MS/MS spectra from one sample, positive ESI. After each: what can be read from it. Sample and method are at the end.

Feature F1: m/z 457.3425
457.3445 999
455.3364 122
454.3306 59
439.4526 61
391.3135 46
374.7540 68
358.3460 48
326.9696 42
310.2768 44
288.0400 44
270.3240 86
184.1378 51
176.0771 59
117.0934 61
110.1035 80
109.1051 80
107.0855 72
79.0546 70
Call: No confident formula. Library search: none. RT = 8.1 min

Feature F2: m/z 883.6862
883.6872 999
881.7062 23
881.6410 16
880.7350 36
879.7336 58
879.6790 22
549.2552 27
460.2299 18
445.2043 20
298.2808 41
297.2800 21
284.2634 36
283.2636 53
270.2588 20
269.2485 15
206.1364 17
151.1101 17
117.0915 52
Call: No confident formula. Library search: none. RT = 8.1 min

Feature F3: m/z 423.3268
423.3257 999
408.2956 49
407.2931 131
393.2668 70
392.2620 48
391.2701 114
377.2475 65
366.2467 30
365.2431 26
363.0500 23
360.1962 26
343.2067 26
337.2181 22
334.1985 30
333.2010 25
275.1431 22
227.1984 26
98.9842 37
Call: Best ion formula, uncertain: C29H43O2+. A better scan would help confirm this. RT = 8.1 min

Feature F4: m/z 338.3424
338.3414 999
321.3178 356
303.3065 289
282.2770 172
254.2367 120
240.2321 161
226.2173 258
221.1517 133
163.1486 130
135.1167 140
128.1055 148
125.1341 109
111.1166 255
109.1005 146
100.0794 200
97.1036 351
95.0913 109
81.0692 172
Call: Best ion formula, uncertain: C22H44NO+. A better scan would help confirm this. RT = 8.3 min

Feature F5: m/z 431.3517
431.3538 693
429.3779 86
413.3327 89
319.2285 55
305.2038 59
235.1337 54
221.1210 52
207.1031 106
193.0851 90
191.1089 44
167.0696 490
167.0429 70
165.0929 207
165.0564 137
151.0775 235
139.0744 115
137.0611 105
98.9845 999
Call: Best ion formula, uncertain: C28H47O3+. A better scan would help confirm this. Much of the strong signal is not assigned to this ion. RT = 8.5 min

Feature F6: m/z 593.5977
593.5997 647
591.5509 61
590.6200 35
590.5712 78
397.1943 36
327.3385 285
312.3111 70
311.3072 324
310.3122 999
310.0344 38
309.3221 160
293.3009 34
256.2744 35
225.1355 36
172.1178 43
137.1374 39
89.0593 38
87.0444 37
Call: [M+H]+ of C38H76N2O2; a weak lead is CCCCCCCCCCCCCCCCCC(=O)NCCNC(=O)CCCCCCCCCCCCCCCCC or something close to it. Class: Fatty Acyls. RT = 8.5 min.
Peaks:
- m/z 310.3122 C20H40NO+
- m/z 311.3072 C19H39N2O+
- m/z 327.3385 C20H43N2O+
- m/z 593.5997 C38H77N2O2+ precursor
Structure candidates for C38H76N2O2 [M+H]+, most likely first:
- CCCCCCCCCCCCCCCCCC(=O)NCCNC(=O)CCCCCCCCCCCCCCCCC: 41%
- other: 59%

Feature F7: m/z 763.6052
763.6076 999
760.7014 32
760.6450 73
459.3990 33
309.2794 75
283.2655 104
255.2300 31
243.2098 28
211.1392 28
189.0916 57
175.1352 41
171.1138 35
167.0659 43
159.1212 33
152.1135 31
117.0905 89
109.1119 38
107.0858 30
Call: No confident formula. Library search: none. RT = 8.5 min

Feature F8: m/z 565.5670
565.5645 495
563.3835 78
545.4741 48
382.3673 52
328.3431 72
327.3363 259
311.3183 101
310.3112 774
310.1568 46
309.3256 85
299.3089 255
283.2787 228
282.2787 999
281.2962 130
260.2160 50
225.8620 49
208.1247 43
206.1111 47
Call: Likely N-[2-(hexadecanoylamino)ethyl]octadecanamide, CCCCCCCCCCCCCCCCCC(=O)NCCNC(=O)CCCCCCCCCCCCCCC or a close isomer (C36H72N2O2, [M+H]+). RT = 8.6 min.
Peaks:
- m/z 281.2962 C18H37N2+
- m/z 282.2787 C18H36NO+
- m/z 309.3256 C20H41N2+
- m/z 310.3112 C20H40NO+
- m/z 327.3363 C20H43N2O+
- m/z 382.3673 C24H48NO2+
- m/z 565.5645 C36H73N2O2+ precursor
Structure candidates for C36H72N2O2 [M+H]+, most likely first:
- N-[2-(hexadecanoylamino)ethyl]octadecanamide, CCCCCCCCCCCCCCCCCC(=O)NCCNC(=O)CCCCCCCCCCCCCCC: 70%
- other: 30%

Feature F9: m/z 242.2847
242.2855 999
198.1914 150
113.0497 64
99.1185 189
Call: Best ion formula, uncertain: C16H36N+. A better scan would help confirm this. RT = 8.6 min

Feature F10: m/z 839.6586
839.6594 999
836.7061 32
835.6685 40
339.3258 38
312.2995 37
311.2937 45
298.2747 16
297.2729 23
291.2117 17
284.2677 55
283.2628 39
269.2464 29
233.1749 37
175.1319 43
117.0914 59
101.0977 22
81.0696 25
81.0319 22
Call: No confident formula. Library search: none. RT = 8.6 min

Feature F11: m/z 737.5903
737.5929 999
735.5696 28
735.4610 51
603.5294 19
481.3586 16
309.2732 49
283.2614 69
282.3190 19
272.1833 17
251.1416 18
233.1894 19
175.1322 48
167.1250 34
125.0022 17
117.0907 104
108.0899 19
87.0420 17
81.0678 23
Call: No confident formula. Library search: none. RT = 8.7 min

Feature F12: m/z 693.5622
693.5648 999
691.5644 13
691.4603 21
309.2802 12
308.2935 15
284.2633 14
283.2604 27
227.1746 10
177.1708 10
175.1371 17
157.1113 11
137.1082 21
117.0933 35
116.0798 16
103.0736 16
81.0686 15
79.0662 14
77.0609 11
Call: No confident formula. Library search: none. RT = 9.0 min

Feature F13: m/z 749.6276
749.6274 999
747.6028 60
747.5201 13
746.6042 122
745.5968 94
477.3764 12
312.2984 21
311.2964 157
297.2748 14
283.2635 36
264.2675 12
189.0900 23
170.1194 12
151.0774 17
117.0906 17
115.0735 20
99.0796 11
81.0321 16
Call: Best ion formula, uncertain: C44H86NaO7+. Another ion of the same compound would help confirm this. RT = 9.1 min

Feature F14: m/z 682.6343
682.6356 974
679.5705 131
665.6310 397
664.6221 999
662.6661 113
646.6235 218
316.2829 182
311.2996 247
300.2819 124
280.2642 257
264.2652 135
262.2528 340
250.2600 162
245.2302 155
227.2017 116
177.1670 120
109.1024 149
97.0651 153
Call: A weak lead: Cer 42:1;O4, C42H83NO5, [M+H]+. RT = 9.2 min.
Peaks:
- m/z 97.0651 C6H9O+
- m/z 227.2017 C14H27O2+
- m/z 262.2528 C18H32N+
- m/z 280.2642 C18H34NO+
- m/z 300.2819 C22H36+•
- m/z 316.2829 C18H38NO3+
- m/z 664.6221 C42H82NO4+ (loss of H2O)
- m/z 682.6356 C42H84NO5+ precursor

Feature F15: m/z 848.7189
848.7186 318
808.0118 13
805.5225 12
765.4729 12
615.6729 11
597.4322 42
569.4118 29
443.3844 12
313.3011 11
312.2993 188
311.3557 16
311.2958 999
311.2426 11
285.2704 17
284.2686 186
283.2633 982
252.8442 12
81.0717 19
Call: [M+NH4]+ of C48H94O10; a weak lead is CCCCCCCCCCCCCCCCCC(=O)OCCOCCOCCOCCOCCOCCOCCOC(=O)CCCCCCCCCCCCCCC or something close to it. Class: Glycerolipids. RT = 9.3 min.
Peaks:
- m/z 283.2633 C18H35O2+
- m/z 311.2958 C20H39O2+
- m/z 848.7186 C48H98NO10+ precursor
Structure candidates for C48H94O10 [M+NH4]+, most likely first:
- CCCCCCCCCCCCCCCCCC(=O)OCCOCCOCCOCCOCCOCCOCCOC(=O)CCCCCCCCCCCCCCC: 44%
- other: 56%

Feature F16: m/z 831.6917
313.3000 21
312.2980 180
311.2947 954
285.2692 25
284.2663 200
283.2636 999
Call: Best ion formula, uncertain: C48H95O10+. Another ion of the same compound would help confirm this. RT = 9.3 min.
Peaks:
- m/z 283.2636 C18H35O2+
- m/z 311.2947 C20H39O2+

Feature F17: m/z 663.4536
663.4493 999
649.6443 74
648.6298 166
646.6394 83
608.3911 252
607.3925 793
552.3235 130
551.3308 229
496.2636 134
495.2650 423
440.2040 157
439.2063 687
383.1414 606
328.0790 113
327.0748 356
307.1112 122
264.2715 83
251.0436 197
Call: The ion is C42H64O4P+. A better scan would help confirm this. RT = 9.5 min

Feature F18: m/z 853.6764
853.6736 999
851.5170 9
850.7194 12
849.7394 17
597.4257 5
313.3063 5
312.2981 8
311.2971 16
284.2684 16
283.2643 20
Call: Best ion formula, uncertain: C48H94NaO10+. Another ion of the same compound would help confirm this. RT = 9.5 min

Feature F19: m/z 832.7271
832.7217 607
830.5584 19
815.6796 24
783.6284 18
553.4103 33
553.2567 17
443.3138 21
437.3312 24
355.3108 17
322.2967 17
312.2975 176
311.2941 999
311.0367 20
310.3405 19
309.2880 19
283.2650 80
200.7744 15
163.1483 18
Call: Best ion formula, uncertain: C48H98NO9+. RT = 9.6 min.
Peaks:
- m/z 311.2941 C20H39O2+
- m/z 832.7217 C48H98NO9+ precursor
Structure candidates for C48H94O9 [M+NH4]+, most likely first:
- CCCCCCCCCCCCCCCCCC(=O)OCCOCCOCCOCCOCCOCCOC(=O)CCCCCCCCCCCCCCCCC: 51%
- other: 49%

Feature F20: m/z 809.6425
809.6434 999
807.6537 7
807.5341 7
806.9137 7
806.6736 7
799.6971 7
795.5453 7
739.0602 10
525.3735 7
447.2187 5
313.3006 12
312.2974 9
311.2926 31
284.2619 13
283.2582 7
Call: Best ion formula, uncertain: C46H90NaO9+. Another ion of the same compound would help confirm this. RT = 9.7 min

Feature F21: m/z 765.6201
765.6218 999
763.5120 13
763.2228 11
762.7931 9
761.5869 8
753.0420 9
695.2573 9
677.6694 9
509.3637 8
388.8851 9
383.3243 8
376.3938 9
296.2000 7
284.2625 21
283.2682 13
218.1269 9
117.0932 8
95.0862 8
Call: Best ion formula, uncertain: C44H86NaO8+. Another ion of the same compound would help confirm this. RT = 9.8 min

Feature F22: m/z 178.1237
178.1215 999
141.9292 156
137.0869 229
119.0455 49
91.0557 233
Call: The ion is C11H16NO+. A better scan would help confirm this. RT = 10.1 min

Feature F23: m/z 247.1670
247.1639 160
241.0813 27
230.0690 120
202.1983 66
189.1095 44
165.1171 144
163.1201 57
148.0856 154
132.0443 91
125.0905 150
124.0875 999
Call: Best ion formula, uncertain: C12H19N6+. A better scan would help confirm this. RT = 10.1 min.
Peaks:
- m/z 124.0875 C6H10N3+
- m/z 247.1639 C12H19N6+ precursor

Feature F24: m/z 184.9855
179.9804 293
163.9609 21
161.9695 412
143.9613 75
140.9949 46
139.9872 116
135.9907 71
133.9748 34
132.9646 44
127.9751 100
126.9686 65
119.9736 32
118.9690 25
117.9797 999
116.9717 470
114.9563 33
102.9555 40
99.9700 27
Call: Reads as inorganic or metal-containing ion. RT = 10.2 min

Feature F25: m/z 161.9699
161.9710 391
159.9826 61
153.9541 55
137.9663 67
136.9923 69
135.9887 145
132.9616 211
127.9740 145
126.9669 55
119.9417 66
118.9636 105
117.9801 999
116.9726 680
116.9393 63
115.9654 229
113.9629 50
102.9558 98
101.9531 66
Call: Reads as inorganic or metal-containing ion. RT = 10.3 min

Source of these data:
Instrument: maXis
Method: RP C18 LC-MS/MS positive, maXis qTOF
Run type: blank
Data set: AMG 500 antibiotics 09222016
